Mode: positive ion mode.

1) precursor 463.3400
55.0547 / 13 = C4H7+ | 67.0546 / 17 = C5H7+ | 69.0702 / 20 = C5H9+ | 71.0858 / 14 = C5H11+ | 81.0700 / 35 = C6H9+ | 93.0699 / 28 = C7H9+ | 95.0855 / 35 = C7H11+ | 101.0597 / 15 = C5H9O2+
105.0698 / 12 = C8H9+ | 107.0855 / 21 = C8H11+ | 109.1011 / 21 = C8H13+ | 111.0440 / 12 = C6H7O2+ | 119.0855 / 18 = C9H11+ | 121.1011 / 19 | 131.0854 / 12 = C10H11+ | 133.1011 / 15
135.1167 / 12 | 149.1325 / 13 = C11H17+ | 161.1325 / 17 = C12H17+ | 163.1482 / 14 = C12H19+ | 165.0910 / 100 = C10H13O2+ | 445.3272 / 16
-> Composition C28H47O5+; not identified further. This scan alone may not settle the call. (p = 0.91). Eluted at 333 s.

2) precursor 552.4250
57.0340 / 15 = C3H5O+ | 67.0546 / 19 = C5H7+ | 69.0702 / 13 = C5H9+ | 71.0858 / 9 = C5H11+ | 81.0700 / 28 = C6H9+ | 83.0857 / 11 = C6H11+ | 93.0699 / 15 = C7H9+ | 95.0855 / 28 = C7H11+
97.1012 / 10 = C7H13+ | 107.0855 / 13 = C8H11+ | 109.1012 / 18 = C8H13+ | 119.0855 / 11 = C9H11+ | 121.1012 / 14 | 123.1168 / 9 = C9H15+ | 131.0703 / 100 = C6H11O3+ | 132.0736 / 15
133.1012 / 11 | 135.1168 / 12 | 155.0104 / 16 | 180.1019 / 9 = C10H14NO2+ | 267.0626 / 13 | 277.2159 / 9 = C18H29O2+
-> Ion formula probably C32H58NO6+. (p = 0.53). Eluted at 334 s.

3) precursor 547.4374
55.0548 / 21 = C4H7+ | 67.0546 / 69 = C5H7+ | 69.0702 / 63 = C5H9+ | 79.0544 / 22 = C6H7+ | 81.0701 / 100 = C6H9+ | 83.0857 / 22 = C6H11+ | 93.0699 / 41 = C7H9+ | 95.0855 / 86 = C7H11+
107.0855 / 37 = C8H11+ | 109.1012 / 48 = C8H13+ | 119.0855 / 27 = C9H11+ | 121.1011 / 48 | 123.1168 / 34 = C9H15+ | 131.0855 / 20 = C10H11+ | 133.1011 / 26 | 135.1167 / 35
139.1118 / 37 = C9H15O+ | 145.1012 / 20 = C11H13+ | 147.1168 / 22 = C11H15+ | 149.1325 / 21 = C11H17+ | 159.1169 / 20 = C12H15+ | 251.2006 / 40 = C16H27O2+
-> Ion formula probably C34H59O5+. Eluted at 334 s.

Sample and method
Organism or sample type: Homo sapiens
MS platform: Q Exactive
This injection: extract: ethanol-water (9:1); method: C18 positive ESI, Q Exactive; clinical group: healthy; material: feces
Project: Amerindians UrbanizationGradient
